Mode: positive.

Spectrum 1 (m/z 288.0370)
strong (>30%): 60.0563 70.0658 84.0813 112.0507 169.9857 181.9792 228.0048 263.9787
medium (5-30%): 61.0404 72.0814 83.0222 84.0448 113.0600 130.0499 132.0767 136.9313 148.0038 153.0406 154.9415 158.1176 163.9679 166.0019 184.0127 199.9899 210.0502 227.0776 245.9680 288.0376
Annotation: Low-mass fragments fit 130.0499 C5H8NO3+, 113.0600 C6H9O2+, 112.0507 C4H6N3O+, 84.0813 C5H10N+, 84.0448 C4H6NO+, 72.0814 C4H10N+, 70.0658 C4H8N+. No confident formula. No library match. tR 22 s.

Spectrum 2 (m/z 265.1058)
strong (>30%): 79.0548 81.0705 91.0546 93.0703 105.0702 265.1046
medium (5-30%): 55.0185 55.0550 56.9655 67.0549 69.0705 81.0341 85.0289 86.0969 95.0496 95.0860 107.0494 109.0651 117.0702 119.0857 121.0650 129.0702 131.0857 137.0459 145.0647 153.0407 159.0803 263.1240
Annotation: Low-mass fragments fit 131.0857 C10H11+, 129.0702 C10H9+, 119.0857 C9H11+, 117.0702 C9H9+, 109.0651 C7H9O+, 107.0494 C7H7O+, 105.0702 C8H9+, 95.0860 C7H11+, 95.0496 C6H7O+, 93.0703 C7H9+, 91.0546 C7H7+, 86.0969 C5H12N+, 85.0289 C4H5O2+, 81.0705 C6H9+, 81.0341 C5H5O+, 79.0548 C6H7+, 69.0705 C5H9+, 67.0549 C5H7+, 55.0550 C4H7+, 55.0185 C3H3O+. No confident formula. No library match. tR 135 s.

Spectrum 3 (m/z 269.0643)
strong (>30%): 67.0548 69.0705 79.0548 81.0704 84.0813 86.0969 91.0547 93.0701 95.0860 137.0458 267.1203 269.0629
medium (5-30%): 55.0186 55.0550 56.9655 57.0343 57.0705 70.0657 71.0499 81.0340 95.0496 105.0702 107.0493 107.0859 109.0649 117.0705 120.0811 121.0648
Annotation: Low-mass fragments fit 117.0705 C9H9+, 107.0859 C8H11+, 105.0702 C8H9+, 95.0860 C7H11+, 95.0496 C6H7O+, 93.0701 C7H9+, 91.0547 C7H7+, 81.0704 C6H9+, 81.0340 C5H5O+, 79.0548 C6H7+, 71.0499 C4H7O+, 69.0705 C5H9+, 67.0548 C5H7+, 57.0705 C4H9+, 57.0343 C3H5O+, 55.0550 C4H7+, 55.0186 C3H3O+. No confident formula. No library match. tR 131 s.

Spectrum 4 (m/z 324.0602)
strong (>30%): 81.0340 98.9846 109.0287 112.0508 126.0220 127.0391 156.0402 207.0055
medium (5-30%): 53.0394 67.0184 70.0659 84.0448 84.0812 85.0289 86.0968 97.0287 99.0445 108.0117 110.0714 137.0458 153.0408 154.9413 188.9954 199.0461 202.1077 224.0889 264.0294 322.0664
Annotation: Low-mass fragments fit 112.0508 C4H6N3O+, 110.0714 C5H8N3+, 109.0287 C6H5O2+, 99.0445 C5H7O2+, 97.0287 C5H5O2+, 86.0968 C5H12N+, 85.0289 C4H5O2+, 84.0812 C5H10N+, 84.0448 C4H6NO+, 81.0340 C5H5O+, 70.0659 C4H8N+, 67.0184 C4H3O+, 53.0394 C4H5+. No confident formula. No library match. tR 28 s.

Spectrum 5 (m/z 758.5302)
strong (>30%): 86.0969 [C5H12N+] 184.0732 [C5H15NO4P+]
medium (5-30%): 60.0815 [C3H10N+] 124.9999 [C2H6O4P+]
weak (<5%): 57.0706 67.0548 71.0735 81.0704 87.1002 95.0858 98.9844 104.1073 185.0768
Annotation: Tentative composition C41H77NO9P+. tR 198 s.

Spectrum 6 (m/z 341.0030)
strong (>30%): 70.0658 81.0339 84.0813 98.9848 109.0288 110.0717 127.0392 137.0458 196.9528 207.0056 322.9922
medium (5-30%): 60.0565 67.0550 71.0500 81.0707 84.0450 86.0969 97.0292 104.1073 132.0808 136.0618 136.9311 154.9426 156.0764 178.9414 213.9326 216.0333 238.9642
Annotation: Low-mass fragments fit 132.0808 C9H10N+, 110.0717 C5H8N3+, 109.0288 C6H5O2+, 104.1073 C5H14NO+, 97.0292 C5H5O2+, 86.0969 C5H12N+, 84.0813 C5H10N+, 84.0450 C4H6NO+, 81.0707 C6H9+, 81.0339 C5H5O+, 71.0500 C4H7O+, 70.0658 C4H8N+, 67.0550 C5H7+. No confident formula. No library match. tR 46 s.

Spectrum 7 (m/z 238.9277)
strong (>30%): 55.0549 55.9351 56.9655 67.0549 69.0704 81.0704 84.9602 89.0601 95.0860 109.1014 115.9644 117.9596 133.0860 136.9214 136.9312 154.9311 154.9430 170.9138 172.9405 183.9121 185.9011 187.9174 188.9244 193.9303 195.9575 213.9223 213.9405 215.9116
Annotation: Reads as inorganic or metal-containing ion. A better scan would help confirm this. tR 91 s.

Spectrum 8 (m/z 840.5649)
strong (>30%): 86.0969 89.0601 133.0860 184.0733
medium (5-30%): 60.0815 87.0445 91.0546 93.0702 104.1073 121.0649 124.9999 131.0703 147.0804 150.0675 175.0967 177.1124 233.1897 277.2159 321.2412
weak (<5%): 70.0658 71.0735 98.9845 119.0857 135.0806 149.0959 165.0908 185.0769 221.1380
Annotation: Low-mass fragments fit 104.1073 C5H14NO+, 93.0702 C7H9+, 91.0546 C7H7+, 89.0601 C4H9O2+, 87.0445 C4H7O2+, 86.0969 C5H12N+, 60.0815 C3H10N+. No confident formula. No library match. tR 173 s.

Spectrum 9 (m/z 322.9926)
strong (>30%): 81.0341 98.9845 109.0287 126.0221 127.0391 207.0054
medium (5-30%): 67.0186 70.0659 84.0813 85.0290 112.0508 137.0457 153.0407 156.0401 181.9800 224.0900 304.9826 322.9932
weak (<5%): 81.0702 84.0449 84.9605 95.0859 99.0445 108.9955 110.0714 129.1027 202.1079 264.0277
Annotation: Low-mass fragments fit 112.0508 C4H6N3O+, 109.0287 C6H5O2+, 85.0290 C4H5O2+, 84.0813 C5H10N+, 81.0341 C5H5O+, 70.0659 C4H8N+, 67.0186 C4H3O+. No confident formula. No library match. tR 49 s.

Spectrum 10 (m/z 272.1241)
strong (>30%): 70.0658 [C4H8N+] 84.0812 [C5H10N+] 136.9311 137.0459 [C4H9O5+] 138.0500 139.0502 [C6H7N2O2+] 148.0042 154.9418 194.0925 [C9H12N3O2+ (loss of C2H6O3)] 212.1031 [C9H14N3O3+ (loss of C2H4O2)] 240.0982 [C10H14N3O4+ (loss of CH4O)] 270.1459
medium (5-30%): 61.0404 69.0705 [C5H9+] 84.0449 [C4H6NO+] 85.0289 [C4H5O2+] 95.0858 [C7H11+] 97.0288 [C5H5O2+] 98.9844 110.0719 [C5H8N3+] 121.0286 [C7H5O2+] 123.0554 [C6H7N2O+] 130.0505 [C5H8NO3+] 150.1026 [C8H12N3+] 166.0974 [C8H12N3O+] 172.9520 196.1081 [C9H14N3O2+ (loss of C2H4O3)] 252.9155
Annotation: Tentative composition C11H18N3O5+. This spectrum alone may not be enough to confirm it. tR 28 s.

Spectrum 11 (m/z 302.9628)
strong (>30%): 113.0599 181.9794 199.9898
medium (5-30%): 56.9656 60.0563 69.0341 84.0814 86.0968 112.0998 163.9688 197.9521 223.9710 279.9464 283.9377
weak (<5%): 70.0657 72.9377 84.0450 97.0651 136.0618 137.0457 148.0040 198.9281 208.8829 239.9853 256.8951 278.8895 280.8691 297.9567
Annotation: Low-mass fragments fit 86.0968 C5H12N+, 84.0814 C5H10N+, 69.0341 C4H5O+. No confident formula. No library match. tR 64 s.

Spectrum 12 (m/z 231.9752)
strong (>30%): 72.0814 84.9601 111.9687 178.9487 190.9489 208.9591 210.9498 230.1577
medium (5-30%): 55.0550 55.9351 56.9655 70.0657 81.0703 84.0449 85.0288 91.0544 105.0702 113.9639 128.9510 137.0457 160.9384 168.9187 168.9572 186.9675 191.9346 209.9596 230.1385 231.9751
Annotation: Reads as inorganic or metal-containing ion. A better scan would help confirm this. tR 92 s.

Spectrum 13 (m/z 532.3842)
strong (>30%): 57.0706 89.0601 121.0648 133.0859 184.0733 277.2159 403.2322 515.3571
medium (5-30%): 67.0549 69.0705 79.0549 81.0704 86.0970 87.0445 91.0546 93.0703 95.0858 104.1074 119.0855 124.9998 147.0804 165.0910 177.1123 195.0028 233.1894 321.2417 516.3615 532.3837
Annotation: Candidate ion formulas, none certain: C28H54NO8+ (89% of fragment height). Under C28H54NO8+: fragment formulas: 515.3571 C28H51O8+, 403.2322 C20H35O8+, 277.2159 C18H29O2+, 165.0910 C10H13O2+, 147.0804 C10H11O+, 121.0648 C8H9O+, 119.0855 C9H11+, 95.0858 C7H11+, 93.0703 C7H9+, 91.0546 C7H7+, 87.0445 C4H7O2+, 81.0704 C6H9+, 79.0549 C6H7+, 69.0705 C5H9+, 67.0549 C5H7+, 57.0706 C4H9+. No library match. tR 199 s.

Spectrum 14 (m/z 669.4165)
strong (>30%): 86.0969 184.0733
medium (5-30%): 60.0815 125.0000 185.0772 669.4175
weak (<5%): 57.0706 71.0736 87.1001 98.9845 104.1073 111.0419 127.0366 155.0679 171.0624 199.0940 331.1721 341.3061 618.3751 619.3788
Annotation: Low-mass fragments fit 86.0969 C5H12N+, 60.0815 C3H10N+. No confident formula. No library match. tR 175 s.

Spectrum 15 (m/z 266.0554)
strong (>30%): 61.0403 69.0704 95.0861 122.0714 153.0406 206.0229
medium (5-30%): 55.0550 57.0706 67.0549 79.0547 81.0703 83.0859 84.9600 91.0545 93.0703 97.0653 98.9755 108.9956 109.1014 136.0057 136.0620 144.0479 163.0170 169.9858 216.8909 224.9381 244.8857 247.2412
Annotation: Low-mass fragments fit 122.0714 C6H8N3+, 91.0545 C7H7+, 79.0547 C6H7+, 57.0706 C4H9+, 55.0550 C4H7+. Candidate ion formulas, none certain: C6H12N5O5S+ (87% of fragment height). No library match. tR 65 s.

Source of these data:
Species: Mus musculus
Mass spectrometer: Q Exactive
Extract: methanol-water (1:1)
Method: C8 column, positive mode, Q Exactive
Material: heart slices
Latitude and longitude as deposited: 35.19 N, 97.44 W
Data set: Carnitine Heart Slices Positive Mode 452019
